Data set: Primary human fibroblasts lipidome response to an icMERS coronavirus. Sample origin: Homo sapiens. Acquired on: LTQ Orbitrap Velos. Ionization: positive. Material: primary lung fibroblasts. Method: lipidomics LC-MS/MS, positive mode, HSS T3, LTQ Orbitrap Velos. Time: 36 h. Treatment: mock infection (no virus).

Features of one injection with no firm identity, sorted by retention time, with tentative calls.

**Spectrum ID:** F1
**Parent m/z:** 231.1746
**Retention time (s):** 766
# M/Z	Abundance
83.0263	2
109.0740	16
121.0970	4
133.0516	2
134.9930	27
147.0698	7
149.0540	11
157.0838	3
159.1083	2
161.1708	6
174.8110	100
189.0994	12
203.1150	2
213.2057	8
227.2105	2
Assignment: Composition C16H23O+; not identified further. A better scan would help confirm this. Some main peaks are unassigned, so the spectrum may be mixed.

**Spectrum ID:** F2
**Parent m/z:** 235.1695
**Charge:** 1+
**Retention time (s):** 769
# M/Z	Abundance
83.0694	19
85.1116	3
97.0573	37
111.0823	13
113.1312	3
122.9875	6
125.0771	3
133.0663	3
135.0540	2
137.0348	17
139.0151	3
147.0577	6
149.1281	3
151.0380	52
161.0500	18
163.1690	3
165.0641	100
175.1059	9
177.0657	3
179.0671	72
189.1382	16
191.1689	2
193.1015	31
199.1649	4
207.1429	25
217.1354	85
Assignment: Ion formula probably C15H23O2+. A better scan would help confirm this. Some main peaks are unassigned, so the spectrum may be mixed.

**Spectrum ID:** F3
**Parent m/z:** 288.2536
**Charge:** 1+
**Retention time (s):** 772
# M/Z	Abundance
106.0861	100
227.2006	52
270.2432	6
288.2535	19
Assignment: [M+H]+ of C16H33NO3; a weak lead is Lauryl diethanolamide, CCCCCCCCCCCC(=O)N(CCO)CCO or something close to it. Confidence 0.67.
Annotated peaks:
  288.2535 = C16H34NO3+ (precursor)
  270.2432 = C16H32NO2+ loss of H2O
  227.2006 = C14H27O2+ loss of C2H7NO
  106.0861 = C4H12NO2+
Chance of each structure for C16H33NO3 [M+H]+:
  Lauryl diethanolamide, CCCCCCCCCCCC(=O)N(CCO)CCO: 0.67
  not listed: 0.33

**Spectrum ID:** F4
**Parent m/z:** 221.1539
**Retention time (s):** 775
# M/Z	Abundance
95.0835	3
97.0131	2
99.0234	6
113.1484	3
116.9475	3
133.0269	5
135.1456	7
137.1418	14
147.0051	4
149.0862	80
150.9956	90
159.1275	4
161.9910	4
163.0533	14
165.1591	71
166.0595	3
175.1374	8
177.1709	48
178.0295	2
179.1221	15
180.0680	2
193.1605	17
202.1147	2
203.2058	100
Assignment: Composition C14H21O2+; not identified further. A better scan would help confirm this. Some main peaks are unassigned, so the spectrum may be mixed.

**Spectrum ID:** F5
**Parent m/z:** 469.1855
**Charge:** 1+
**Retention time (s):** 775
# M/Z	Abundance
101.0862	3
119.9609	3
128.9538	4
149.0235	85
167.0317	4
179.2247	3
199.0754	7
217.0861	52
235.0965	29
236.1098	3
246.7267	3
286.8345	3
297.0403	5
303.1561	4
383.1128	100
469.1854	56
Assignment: Ion formula probably C26H29O8+. Confidence 0.58.
Annotated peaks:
  469.1854 = C26H29O8+ (precursor)
  383.1128 = C21H19O7+ loss of C5H10O
  297.0403 = C16H9O6+
  235.0965 = C13H15O4+
  217.0861 = C13H13O3+
  199.0754 = C13H11O2+
  149.0235 = C8H5O3+

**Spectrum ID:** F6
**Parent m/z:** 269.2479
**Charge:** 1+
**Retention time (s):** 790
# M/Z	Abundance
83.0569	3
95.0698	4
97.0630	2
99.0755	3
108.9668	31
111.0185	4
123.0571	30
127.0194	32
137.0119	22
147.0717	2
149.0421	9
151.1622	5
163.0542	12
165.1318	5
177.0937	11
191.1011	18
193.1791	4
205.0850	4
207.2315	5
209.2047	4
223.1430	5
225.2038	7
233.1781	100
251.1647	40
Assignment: Composition C17H33O2+; not identified further. A better scan would help confirm this. Some main peaks are unassigned, so the spectrum may be mixed.

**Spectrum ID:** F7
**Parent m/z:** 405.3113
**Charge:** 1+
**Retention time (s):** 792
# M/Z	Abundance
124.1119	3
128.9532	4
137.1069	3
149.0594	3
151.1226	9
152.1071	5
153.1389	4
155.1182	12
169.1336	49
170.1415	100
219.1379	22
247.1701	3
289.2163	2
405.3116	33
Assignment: Candidate ion formulas, none certain: C24H41N2O3+ (85% of fragment height). If right, neutral C24H40N2O3, [M+H]+. Assuming C24H41N2O3+: assigned ions: 219.1379 C14H19O2+, 169.1336 C9H17N2O+, 155.1182 C8H15N2O+, 152.1071 C9H14NO+, 151.1226 C9H15N2+. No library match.

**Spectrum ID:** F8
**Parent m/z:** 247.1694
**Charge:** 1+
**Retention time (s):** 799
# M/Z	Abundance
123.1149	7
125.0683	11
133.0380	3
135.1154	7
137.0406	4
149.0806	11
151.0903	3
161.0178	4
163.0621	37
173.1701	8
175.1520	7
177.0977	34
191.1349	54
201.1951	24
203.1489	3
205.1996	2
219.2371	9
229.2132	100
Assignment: Composition C16H23O2+; not identified further. A better scan would help confirm this. Some main peaks are unassigned, so the spectrum may be mixed.

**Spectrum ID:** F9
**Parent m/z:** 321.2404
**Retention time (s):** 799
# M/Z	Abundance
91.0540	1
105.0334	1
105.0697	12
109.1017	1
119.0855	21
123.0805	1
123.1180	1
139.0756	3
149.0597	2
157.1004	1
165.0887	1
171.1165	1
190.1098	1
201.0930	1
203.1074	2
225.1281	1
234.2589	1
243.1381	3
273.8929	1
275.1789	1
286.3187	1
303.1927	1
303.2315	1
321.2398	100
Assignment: Ion formula probably C18H34NaO3+. Confidence 0.51.
Annotated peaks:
  321.2398 = C18H34NaO3+ (precursor)
  139.0756 = C8H11O2+
  119.0855 = C9H11+
  105.0697 = C8H9+
  91.0540 = C7H7+

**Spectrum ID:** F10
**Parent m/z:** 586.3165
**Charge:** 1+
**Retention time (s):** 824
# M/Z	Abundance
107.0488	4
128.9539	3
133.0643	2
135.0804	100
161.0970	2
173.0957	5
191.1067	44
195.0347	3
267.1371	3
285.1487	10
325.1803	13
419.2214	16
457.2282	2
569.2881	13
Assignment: Tentatively CC(C)(c1ccc(O)cc1)c1ccc(OCC(O)COc2ccc(C(C)(C)c3ccc(OCC4CO4)cc3)cc2)cc1 (C36H40O6, [M+NH4]+). Confidence 0.57.
Annotated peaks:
  569.2881 = C36H41O6+ loss of NH3
  419.2214 = C27H31O4+
  325.1803 = C21H25O3+
  285.1487 = C18H21O3+
  191.1067 = C12H15O2+
  173.0957 = C12H13O+
  135.0804 = C9H11O+
Chance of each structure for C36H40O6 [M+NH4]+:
  CC(C)(c1ccc(O)cc1)c1ccc(OCC(O)COc2ccc(C(C)(C)c3ccc(OCC4CO4)cc3)cc2)cc1: 0.57
  CC1(C)c2ccc(cc2)OCC(O)COc2ccc(cc2)C(C)(C)c2ccc(cc2)OCC(O)COc2ccc1cc2: 0.12
  not listed: 0.31

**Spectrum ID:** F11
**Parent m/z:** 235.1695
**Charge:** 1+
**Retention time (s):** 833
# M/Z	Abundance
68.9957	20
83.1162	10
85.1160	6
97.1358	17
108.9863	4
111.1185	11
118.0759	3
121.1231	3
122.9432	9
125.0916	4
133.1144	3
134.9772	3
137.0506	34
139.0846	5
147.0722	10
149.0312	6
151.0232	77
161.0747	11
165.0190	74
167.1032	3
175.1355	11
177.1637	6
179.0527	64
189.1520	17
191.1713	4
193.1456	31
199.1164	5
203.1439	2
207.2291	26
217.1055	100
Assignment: Composition C15H23O2+; not identified further. A better scan would help confirm this. Some main peaks are unassigned, so the spectrum may be mixed.

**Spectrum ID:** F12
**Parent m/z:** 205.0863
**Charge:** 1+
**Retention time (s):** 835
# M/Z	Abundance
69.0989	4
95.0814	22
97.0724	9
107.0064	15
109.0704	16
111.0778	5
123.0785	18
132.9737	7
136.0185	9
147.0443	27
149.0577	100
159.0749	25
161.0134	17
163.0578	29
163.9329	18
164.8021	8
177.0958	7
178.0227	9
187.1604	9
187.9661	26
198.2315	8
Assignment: Likely inorganic or metal-containing ion. A better scan would help confirm this. Confidence 0.78.

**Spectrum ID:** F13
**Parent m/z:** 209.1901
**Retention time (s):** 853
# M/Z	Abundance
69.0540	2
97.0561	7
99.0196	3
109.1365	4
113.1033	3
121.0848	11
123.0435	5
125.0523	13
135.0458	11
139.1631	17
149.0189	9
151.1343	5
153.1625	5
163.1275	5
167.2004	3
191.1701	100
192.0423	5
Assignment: Composition C14H25O+; not identified further. A better scan would help confirm this. Some main peaks are unassigned, so the spectrum may be mixed.

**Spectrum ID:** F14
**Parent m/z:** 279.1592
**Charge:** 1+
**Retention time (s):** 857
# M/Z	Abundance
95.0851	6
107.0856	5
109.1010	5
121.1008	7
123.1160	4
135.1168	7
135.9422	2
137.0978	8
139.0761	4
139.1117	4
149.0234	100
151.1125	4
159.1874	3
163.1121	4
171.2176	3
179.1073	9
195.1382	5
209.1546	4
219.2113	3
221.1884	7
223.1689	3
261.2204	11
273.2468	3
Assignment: Likely formula C16H22O4 ([M+H]+, ion C16H23O4+). Likely class: Benzene and substituted derivatives. Confidence 0.99.
Annotated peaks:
  195.1382 = C12H19O2+ loss of C4H4O2
  179.1073 = C11H15O2+
  149.0234 = C8H5O3+
  139.0761 = C8H11O2+
  135.1168 = C10H15+
  123.1160 = C9H15+
  121.1008 = C9H13+
  109.1010 = C8H13+
  107.0856 = C8H11+
  95.0851 = C7H11+
Chance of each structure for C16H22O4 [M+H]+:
  Dibutyl phthalate, CCCCOC(=O)c1ccccc1C(=O)OCCCC: 0.30
  Diisobutyl phthalate, CC(C)COC(=O)c1ccccc1C(=O)OCC(C)C: 0.07
  Di-tert-butyl phthalate, CC(C)(C)OC(=O)c1ccccc1C(=O)OC(C)(C)C: 0.05
  di-sec-butyl phthalate, CCC(C)OC(=O)c1ccccc1C(=O)OC(C)CC: 0.04
  not listed: 0.54

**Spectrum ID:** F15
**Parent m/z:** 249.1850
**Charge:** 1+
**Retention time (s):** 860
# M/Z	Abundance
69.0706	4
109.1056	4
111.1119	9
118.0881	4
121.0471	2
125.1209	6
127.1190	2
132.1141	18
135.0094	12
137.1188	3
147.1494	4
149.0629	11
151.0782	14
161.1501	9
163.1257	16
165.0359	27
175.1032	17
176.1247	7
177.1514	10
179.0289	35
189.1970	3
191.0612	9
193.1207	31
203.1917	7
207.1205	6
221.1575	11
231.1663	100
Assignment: Composition C16H25O2+; not identified further. A better scan would help confirm this. Some main peaks are unassigned, so the spectrum may be mixed.

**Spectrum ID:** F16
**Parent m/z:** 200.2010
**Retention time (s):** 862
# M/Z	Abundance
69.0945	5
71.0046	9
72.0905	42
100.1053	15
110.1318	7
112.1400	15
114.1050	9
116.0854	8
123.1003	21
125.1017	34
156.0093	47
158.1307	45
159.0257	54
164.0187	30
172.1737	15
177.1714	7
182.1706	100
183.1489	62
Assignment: Ion formula probably C12H26NO+. Some main peaks are unassigned, so the spectrum may be mixed.
